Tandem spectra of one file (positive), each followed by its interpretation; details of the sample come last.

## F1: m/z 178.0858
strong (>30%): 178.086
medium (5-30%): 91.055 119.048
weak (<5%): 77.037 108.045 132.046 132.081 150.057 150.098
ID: Ion C10H12NO2+, likely [M+H]+ of C10H11NO2; structure open. RT 928 s.

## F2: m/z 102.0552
strong (>30%): 44.050 [C2H6N+ loss of C2H2O2]
medium (5-30%): 42.034 [C2H4N+ loss of C2H4O2] 56.051 57.059 58.067 74.058 84.043 102.054 [C4H8NO2+ precursor]
ID: Ion C4H8NO2+, likely [M+H]+ of C4H7NO2; structure open. A better scan would help confirm this. RT 936 s.
Structure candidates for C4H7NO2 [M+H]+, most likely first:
3-(dimethylamino)oxiran-2-one, CN(C)C1OC1=O, p=0.09
1-methylaziridine-2-carboxylic acid, CN1CC1C(=O)O, p=0.06
something else, p=0.85

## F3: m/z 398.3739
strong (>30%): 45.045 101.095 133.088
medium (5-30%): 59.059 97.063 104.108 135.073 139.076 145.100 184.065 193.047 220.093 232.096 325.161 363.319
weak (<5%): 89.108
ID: Fragments with one fitting formula: 145.100 C11H13+, 139.076 C8H11O2+. Ranked ion formulas (unconfirmed): C23H48N3O2+ 0.45. RT 957 s.

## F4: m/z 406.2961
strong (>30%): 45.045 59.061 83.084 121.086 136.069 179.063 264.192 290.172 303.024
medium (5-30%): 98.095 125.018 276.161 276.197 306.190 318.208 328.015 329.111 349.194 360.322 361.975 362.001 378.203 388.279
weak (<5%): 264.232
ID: Fragments with one fitting formula: 121.086 C5H13O3+, 59.061 C2H7N2+. RT 1373 s.

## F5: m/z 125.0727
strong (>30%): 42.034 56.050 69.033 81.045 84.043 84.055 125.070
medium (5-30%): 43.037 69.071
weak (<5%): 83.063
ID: Fragments with one fitting formula: 81.045 C4H5N2+, 56.050 C3H6N+, 42.034 C2H4N+. RT 1398 s.

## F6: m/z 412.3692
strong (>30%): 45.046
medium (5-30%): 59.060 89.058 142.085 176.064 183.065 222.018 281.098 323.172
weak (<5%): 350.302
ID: Fragments with one fitting formula: 59.060 C2H7N2+. Ranked ion formulas (unconfirmed): C27H46N3+ 0.11. RT 1536 s.

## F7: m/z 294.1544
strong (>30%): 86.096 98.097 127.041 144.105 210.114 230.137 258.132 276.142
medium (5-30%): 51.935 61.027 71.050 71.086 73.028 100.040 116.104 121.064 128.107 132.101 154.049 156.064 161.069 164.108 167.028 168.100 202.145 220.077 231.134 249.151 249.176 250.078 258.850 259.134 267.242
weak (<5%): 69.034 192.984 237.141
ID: Ion C12H24NO7+, likely [M+H]+ of C12H23NO7; structure open. RT 1541 s.

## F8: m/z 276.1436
strong (>30%): 69.034 [C4H5O+] 69.070 [C5H9+] 88.040 [C3H6NO2+ loss of C9H16O4] 97.029 [C5H5O2+ loss of C7H17NO4] 103.037 107.088 212.126 230.141 258.132 [C12H20NO5+ loss of H2O]
medium (5-30%): 83.048 [C5H7O+ loss of C7H15NO5] 86.093 98.094 112.041 125.042 127.036 145.050 [C6H9O4+ loss of C6H13NO2] 161.062 170.080 182.113 202.068 210.112 [C11H16NO3+ loss of CH6O3] 258.260
weak (<5%): 63.988 132.102
ID: Ion C12H22NO6+, likely [M+H]+ of C12H21NO6; structure open. RT 1619 s.

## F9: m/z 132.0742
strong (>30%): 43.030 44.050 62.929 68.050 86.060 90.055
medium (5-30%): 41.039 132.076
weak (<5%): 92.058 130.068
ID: Unassigned. RT 1667 s.

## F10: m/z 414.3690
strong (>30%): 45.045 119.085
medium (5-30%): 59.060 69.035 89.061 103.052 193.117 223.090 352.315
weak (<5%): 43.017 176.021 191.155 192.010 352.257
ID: Fragments with one fitting formula: 119.085 C9H11+, 59.060 C2H7N2+. Ranked ion formulas (unconfirmed): C23H48N3O3+ 0.15. RT 1703 s.

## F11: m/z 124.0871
strong (>30%): 42.035 [C2H4N+ loss of C4H6N2] 83.060 [C4H7N2+ loss of C2H3N] 124.086 [C6H10N3+ precursor]
medium (5-30%): 66.032 79.053 82.065 [C5H8N+ loss of CH2N2] 107.059
weak (<5%): 68.047
ID: Composition C6H10N3+; not identified further. A better scan would help confirm this. RT 1732 s.

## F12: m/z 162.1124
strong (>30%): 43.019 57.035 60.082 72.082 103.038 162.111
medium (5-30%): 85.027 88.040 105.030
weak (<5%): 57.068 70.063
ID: Best ion formula, uncertain: C7H16NO3+. The call may need more than this one scan. RT 1754 s.

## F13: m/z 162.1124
strong (>30%): 43.018 [C2H3O+ loss of C5H13NO2] 57.033 [C3H5O+ loss of C4H11NO2] 60.082 85.028 [C4H5O2+ loss of C3H11NO] 102.091 [C5H12NO+ loss of C2H4O2] 103.038 118.122 [C6H16NO+ loss of CO2]
medium (5-30%): 59.074 69.034 [C4H5O+ loss of C3H11NO2] 79.054 [C6H7+ loss of CH9NO3] 80.049 [C5H6N+ loss of C2H10O3] 97.027 119.085 134.072 162.115
weak (<5%): 100.107
ID: Composition C7H16NO3+; not identified further. RT 1790 s.

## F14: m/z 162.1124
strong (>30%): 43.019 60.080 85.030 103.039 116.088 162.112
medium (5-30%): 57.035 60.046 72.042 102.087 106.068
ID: Composition C7H16NO3+; not identified further. A better scan would help confirm this. RT 1827 s.

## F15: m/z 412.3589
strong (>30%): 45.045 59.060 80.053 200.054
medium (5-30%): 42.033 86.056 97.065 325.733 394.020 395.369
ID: Fragments with one fitting formula: 97.065 C6H9O+, 59.060 C2H7N2+, 42.033 C2H4N+. RT 1875 s.

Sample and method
Organism or sample type: Homo sapiens
MS platform: 6545 Q-TOF LC/MS
Sample: dose: 8 uL injection
Title: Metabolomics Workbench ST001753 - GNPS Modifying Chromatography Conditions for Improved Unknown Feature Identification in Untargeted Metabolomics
